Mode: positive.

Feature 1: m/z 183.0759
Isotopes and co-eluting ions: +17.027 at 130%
70.0648;100 [C4H8N+]
What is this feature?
Ion C8H11N2O3+, likely [M+H]+ of C8H10N2O3; structure open. Estimated probability 0.83. Elutes at 270 s. Energy setting: 35.
Candidates for C8H10N2O3 [M+H]+, with the chance of each: 2-[(2S)-pyrrolidin-2-yl]-1,3-oxazole-4-carboxylic acid, O=C(O)c1coc(C2CCCN2)n1, p=0.25; none of these, p=0.75

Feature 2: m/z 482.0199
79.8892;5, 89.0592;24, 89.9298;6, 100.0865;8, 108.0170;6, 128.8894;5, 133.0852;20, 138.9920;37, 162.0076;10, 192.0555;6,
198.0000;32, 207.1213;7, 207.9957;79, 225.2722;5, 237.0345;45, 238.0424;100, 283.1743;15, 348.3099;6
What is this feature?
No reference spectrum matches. No confident formula. The spectrum may be mixed. Elutes at 264 s. Energy setting: 35.

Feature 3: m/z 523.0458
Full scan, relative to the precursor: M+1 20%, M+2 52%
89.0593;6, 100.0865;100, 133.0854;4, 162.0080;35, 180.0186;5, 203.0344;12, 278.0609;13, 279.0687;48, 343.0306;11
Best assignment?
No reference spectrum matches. Ranked ion formulas (unconfirmed): C12H21N4O15P2+, score 0.39. Elutes at 266 s. Energy setting: 35.

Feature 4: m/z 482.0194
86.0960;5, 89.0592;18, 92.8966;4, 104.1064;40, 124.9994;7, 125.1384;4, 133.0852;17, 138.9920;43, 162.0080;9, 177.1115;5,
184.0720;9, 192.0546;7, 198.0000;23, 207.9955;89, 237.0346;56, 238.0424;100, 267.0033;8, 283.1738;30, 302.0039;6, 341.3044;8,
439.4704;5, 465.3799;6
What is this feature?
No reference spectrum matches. No confident formula. The spectrum may be mixed. Elutes at 271 s. Energy setting: 35.

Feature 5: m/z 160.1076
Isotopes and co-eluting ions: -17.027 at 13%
50.0661;12, 59.0488;38 [C3H7O+], 93.0361;13, 101.0592;100 [C5H9O2+], 160.1076;23 [C6H14N3O2+ (precursor)]
Annotation?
Ion C6H14N3O2+, likely [M+H]+ of C6H13N3O2; structure open. Estimated probability 0.88. Elutes at 266 s. Energy setting: 35.
Candidates for C6H13N3O2 [M+H]+, with the chance of each: Guanidinobutyric acid methyl ester, COC(=O)CCCNC(=N)N, p=0.11; delta-guanidinovaleric acid, N=C(N)NCCCCC(=O)O, p=0.09; none of these, p=0.80

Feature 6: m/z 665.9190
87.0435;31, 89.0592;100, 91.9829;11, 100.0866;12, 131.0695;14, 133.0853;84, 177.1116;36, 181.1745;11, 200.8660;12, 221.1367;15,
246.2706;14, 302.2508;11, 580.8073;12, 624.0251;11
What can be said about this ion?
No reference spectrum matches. No confident formula. The spectrum may be mixed. Elutes at 267 s. Energy setting: 35.

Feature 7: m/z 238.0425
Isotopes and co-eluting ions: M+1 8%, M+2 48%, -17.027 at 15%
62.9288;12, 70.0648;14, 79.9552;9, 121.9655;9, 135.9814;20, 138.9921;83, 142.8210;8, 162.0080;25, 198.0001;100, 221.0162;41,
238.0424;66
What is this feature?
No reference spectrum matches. No confident formula. Neutral losses: NH3 to 221.0162. Elutes at 271 s. Energy setting: 35.

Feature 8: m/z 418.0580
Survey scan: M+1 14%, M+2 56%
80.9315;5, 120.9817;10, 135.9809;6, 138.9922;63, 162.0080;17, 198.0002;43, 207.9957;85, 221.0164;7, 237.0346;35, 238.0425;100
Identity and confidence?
Reads as metal adduct ion. Estimated probability 0.74. Elutes at 262 s. Energy setting: 35.

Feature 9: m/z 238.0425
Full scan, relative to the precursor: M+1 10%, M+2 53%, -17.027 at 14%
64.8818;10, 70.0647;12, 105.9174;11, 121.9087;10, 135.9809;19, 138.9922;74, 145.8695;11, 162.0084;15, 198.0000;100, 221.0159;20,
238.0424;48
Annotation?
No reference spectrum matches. No confident formula. Neutral losses: NH3 to 221.0159. Elutes at 263 s. Energy setting: 35.

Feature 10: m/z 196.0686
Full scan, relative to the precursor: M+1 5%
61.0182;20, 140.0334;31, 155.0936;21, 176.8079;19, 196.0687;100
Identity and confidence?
Tentative composition C6H11N3NaO3+. Another ion of the same compound would help confirm this. Elutes at 262 s. Energy setting: 35.

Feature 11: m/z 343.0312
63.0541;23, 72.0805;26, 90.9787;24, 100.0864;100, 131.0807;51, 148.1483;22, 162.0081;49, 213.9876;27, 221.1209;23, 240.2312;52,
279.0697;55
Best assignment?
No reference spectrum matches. No confident formula. Neutral losses: C5H7NO3 to 213.9876. Elutes at 268 s. Energy setting: 35.

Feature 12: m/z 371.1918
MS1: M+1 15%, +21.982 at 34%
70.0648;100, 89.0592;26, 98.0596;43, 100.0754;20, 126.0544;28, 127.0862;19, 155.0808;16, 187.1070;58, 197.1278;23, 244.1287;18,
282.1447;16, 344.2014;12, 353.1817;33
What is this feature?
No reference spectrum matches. Ranked ion formulas (unconfirmed): C16H27N4O6+, score 0.55. The first would be C16H26N4O6 as [M+H]+. Under C16H27N4O6+: assigned ions: 244.1287 C10H18N3O4+, 197.1278 C10H17N2O2+, 187.1070 C8H15N2O3+, 155.0808 C7H11N2O2+, 127.0862 C6H11N2O+, 126.0544 C6H8NO2+, 100.0754 C5H10NO+, 98.0596 C5H8NO+, 89.0592 C4H9O2+, 70.0648 C4H8N+. Neutral losses: H2O to 353.1817. Elutes at 264 s. Energy setting: 35.

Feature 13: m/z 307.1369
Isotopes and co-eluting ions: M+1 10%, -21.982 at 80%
205.0939;9 [C9H14N2NaO2+], 282.0789;7, 307.1367;100 [C12H20N4NaO4+ (precursor)]
Identity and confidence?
Tentative composition C12H20N4NaO4+. A better scan would help confirm this. Estimated probability 0.75. Elutes at 267 s. Energy setting: 35.

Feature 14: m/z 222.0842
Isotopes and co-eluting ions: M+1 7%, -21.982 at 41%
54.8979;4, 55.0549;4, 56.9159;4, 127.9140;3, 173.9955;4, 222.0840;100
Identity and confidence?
Ion formula C8H13N3NaO3+; adduct and structure open. Another ion of the same compound would help confirm this. Elutes at 270 s. Energy setting: 35.

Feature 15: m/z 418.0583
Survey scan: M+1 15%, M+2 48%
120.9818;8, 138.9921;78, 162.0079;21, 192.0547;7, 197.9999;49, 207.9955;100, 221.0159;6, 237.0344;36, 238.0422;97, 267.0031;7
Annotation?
Reads as metal adduct ion. Estimated probability 0.74. Elutes at 266 s. Energy setting: 35.

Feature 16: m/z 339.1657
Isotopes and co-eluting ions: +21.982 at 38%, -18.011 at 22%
70.0648;34 [C4H8N+], 111.0911;48 [C6H11N2+], 116.0701;100 [C5H10NO2+], 135.0883;24, 139.0860;91 [C7H11N2O+], 167.0807;37 [C8H11N2O2+], 173.0912;70 [C7H13N2O3+], 175.0085;25, 185.2111;25, 193.7842;22
What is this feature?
Ion C15H23N4O5+, likely [M+H]+ of C15H22N4O5; structure open. Estimated probability 0.72. Elutes at 271 s. Energy setting: 35.

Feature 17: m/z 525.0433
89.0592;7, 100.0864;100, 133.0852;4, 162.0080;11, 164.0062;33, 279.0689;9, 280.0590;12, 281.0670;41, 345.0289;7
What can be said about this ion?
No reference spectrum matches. No confident formula. Elutes at 263 s. Energy setting: 35.

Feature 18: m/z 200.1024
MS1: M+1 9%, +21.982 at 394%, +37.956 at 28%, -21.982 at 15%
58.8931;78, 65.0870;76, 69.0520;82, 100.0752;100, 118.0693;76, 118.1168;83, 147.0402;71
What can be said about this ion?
Ion formula C8H14N3O3+; adduct and structure open. A better scan would help confirm this. Much of the strong signal is not assigned to this ion. Elutes at 267 s. Energy setting: 35.

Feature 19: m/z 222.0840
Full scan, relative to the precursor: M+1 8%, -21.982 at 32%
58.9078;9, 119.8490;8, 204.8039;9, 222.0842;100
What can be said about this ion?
Ion formula C8H13N3NaO3+; adduct and structure open. Another ion of the same compound would help confirm this. Elutes at 264 s. Energy setting: 35.

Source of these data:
Source: Homo sapiens
Mass spectrometer: Obitrap ID-X Tribrid
Method: HILIC, positive ESI, metabolomics
Clinical group: deceased body donor
Material: tibial bone
Decomposition stage: Fresh
Time: 2-10 days (fresh, pre-placement)
Data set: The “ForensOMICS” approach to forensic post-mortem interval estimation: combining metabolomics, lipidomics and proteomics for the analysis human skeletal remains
